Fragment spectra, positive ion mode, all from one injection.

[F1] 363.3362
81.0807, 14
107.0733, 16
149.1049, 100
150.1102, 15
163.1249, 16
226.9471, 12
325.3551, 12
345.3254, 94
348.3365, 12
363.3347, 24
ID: Neutral losses: H2O to 345.3254. RT = 449 s

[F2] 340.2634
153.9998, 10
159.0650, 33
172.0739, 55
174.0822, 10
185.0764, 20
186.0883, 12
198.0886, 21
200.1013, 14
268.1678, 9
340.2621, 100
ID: Tentative composition C23H34NO+. RT = 459 s

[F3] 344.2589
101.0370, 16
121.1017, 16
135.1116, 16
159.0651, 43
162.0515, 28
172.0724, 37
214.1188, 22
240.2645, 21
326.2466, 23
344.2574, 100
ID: Tentative composition C22H34NO2+. Some main peaks are unassigned, so the spectrum may be mixed. RT = 468 s

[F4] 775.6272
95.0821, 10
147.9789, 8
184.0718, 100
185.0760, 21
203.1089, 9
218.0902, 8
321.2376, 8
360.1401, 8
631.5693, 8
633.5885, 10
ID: Tentative composition C43H88N2O7P+. A better scan would help confirm this. RT = 479 s.
Peak formulas, by exact mass: 147.9789 C3H3NO4P+

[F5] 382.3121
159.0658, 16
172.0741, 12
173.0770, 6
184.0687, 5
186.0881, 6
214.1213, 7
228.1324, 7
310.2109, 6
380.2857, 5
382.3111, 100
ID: Tentative composition C26H40NO+. A better scan would help confirm this. RT = 527 s

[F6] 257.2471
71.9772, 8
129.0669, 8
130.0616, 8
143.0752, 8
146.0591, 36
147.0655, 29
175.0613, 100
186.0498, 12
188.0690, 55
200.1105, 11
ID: Tentative composition C16H33O2+. Some main peaks are unassigned, so the spectrum may be mixed. RT = 534 s

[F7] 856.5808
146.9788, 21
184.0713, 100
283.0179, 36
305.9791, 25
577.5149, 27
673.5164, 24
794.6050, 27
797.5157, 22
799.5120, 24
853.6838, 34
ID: C50H83NO8P+; most likely C50H84NO9P as [M+H-H2O]+. No structure assigned. RT = 540 s.
Peak formulas, by exact mass: 797.5157 C47H74O8P+ loss of C3H9N; 577.5149 C37H69O4+

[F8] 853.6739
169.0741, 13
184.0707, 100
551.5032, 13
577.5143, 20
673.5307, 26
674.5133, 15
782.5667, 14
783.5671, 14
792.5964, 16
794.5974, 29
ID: Tentative composition C49H94N2O7P+. A better scan would help confirm this. RT = 550 s

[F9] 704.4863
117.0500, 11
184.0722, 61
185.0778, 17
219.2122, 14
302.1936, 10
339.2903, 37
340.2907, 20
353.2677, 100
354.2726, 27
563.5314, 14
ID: Tentative composition C37H71NO9P+. RT = 576 s.
Peak formulas, by exact mass: 353.2677 C21H37O4+; 339.2903 C21H39O3+; 302.1936 C15H28NO5+

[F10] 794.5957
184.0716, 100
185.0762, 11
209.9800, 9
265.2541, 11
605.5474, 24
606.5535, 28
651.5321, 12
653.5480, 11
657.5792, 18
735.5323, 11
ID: Tentative composition C44H86NNaO7P+. This ion alone may not settle the call. RT = 610 s.
Peak formulas, by exact mass: 735.5323 C41H77NaO7P+ loss of C3H9N; 209.9800 C4H5NO7P+

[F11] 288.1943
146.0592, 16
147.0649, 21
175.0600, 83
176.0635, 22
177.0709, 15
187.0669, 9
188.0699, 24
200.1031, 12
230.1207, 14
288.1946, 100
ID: Tentative composition C18H26NO2+. Some main peaks are unassigned, so the spectrum may be mixed. RT = 620 s

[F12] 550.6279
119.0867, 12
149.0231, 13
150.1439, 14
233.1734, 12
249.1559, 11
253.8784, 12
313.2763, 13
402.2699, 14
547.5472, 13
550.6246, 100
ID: Tentative composition C38H80N+. A better scan would help confirm this. Some main peaks are unassigned, so the spectrum may be mixed. RT = 623 s

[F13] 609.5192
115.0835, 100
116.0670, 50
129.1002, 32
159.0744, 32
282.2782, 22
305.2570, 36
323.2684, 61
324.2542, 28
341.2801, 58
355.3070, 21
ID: Tentative composition C36H69N2O5+. RT = 639 s.
Peak formulas, by exact mass: 341.2801 C19H37N2O3+; 324.2542 C19H34NO3+; 323.2684 C19H35N2O2+; 305.2570 C19H33N2O+; 282.2782 C18H36NO+
Ranked candidates for C36H68N2O5 [M+H]+: CCCCCCCC=CCCCCCCCC(=O)OC(CCCCCC)CCCCCCC(=O)NC(CCCN)C(=O)O (0.20); CCCCC=CCCCCCCCC(=O)OC(CCCCCCCC)CCCCCCCC(=O)NC(CCCN)C(=O)O (0.09); CCCCCCCCC=CCCCCCCCCCC(=O)OC(CCCC)CCCCCC(=O)NC(CCCN)C(=O)O (0.04); CCCCCCCCCC=CCCCCCCCCCC(=O)OC(CCC)CCCCCC(=O)NC(CCCN)C(=O)O (0.03); something else (0.64)

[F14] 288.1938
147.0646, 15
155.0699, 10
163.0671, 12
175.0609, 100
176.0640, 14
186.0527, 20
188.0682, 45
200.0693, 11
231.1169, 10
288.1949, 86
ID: The ion is C18H26NO2+. A better scan would help confirm this. RT = 651 s

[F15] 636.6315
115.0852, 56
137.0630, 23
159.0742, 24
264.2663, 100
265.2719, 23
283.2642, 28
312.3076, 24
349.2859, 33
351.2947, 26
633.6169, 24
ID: Tentative composition C41H82NO3+. A better scan would help confirm this. Some main peaks are unassigned, so the spectrum may be mixed. RT = 656 s

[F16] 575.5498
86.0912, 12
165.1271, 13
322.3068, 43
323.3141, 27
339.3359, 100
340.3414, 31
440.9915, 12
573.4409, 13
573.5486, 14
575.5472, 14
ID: Tentative formulas, best first: C37H71N2O2+ 0.13. RT = 677 s

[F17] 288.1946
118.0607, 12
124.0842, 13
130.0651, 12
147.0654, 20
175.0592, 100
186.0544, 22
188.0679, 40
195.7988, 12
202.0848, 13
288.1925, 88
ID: Tentative composition C18H26NO2+. Some main peaks are unassigned, so the spectrum may be mixed. RT = 747 s

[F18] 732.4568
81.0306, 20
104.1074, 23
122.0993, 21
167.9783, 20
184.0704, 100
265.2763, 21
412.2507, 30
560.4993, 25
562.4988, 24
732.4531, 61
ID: Small ions: 104.1074 C5H14NO+. Possible markers: 104.1074 (choline). RT = 760 s

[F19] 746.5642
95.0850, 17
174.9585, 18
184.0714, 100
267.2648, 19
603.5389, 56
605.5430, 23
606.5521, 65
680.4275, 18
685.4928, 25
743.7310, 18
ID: Neutral losses: C2H8NO4P to 605.5430. Small ions: 95.0850 C7H11+. RT = 767 s

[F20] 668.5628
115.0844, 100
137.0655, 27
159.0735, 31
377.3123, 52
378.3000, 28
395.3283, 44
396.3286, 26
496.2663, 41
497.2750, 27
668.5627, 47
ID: Unassigned. RT = 780 s

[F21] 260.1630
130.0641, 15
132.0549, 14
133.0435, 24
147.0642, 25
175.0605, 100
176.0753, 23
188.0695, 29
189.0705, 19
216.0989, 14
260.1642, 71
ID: Tentative composition C16H22NO2+. Some main peaks are unassigned, so the spectrum may be mixed. RT = 800 s

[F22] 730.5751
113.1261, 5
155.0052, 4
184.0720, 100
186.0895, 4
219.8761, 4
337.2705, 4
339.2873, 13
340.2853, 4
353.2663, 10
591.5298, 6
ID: Tentative composition C41H81NO7P+. Class: Glycerophospholipids. RT = 801 s.
Peak formulas, by exact mass: 591.5298 C38H71O4+ loss of C3H10NO3P; 353.2663 C21H37O4+; 340.2853 C20H38NO3+; 339.2873 C21H39O3+; 337.2705 C21H37O3+

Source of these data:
Source given for the study: Homo sapiens
Acquired on: maXis
Preparation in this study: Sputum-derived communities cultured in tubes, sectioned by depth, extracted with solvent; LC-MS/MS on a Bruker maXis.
Material: sputum culture section
Treatment: untreated
Title: 3D WinCF Tubes
